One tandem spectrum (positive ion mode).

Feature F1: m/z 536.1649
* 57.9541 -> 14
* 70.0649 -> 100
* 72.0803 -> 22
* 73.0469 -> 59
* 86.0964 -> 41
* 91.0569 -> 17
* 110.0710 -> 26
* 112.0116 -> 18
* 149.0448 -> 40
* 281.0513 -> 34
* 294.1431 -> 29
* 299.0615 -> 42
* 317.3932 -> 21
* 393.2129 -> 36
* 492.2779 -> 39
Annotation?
Small ions: 149.0448 C5H9O5+, 110.0710 C5H8N3+, 86.0964 C5H12N+, 72.0803 C4H10N+, 70.0649 C4H8N+. Commonly read as 110.0710 (histidine immonium), 86.0964 (leucine or isoleucine immonium), 70.0649 (proline immonium), though other structures fit. No formula scored well. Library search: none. The spectrum may be mixed. Elutes at 50 s. CE 50.

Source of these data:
Source: Escherichia coli
MS platform: Thermo Orbitrap Exploris 240
Run details: dose: 4x MIC; strain: clinical isolate; time: 4 h; material: culture supernatant
Study: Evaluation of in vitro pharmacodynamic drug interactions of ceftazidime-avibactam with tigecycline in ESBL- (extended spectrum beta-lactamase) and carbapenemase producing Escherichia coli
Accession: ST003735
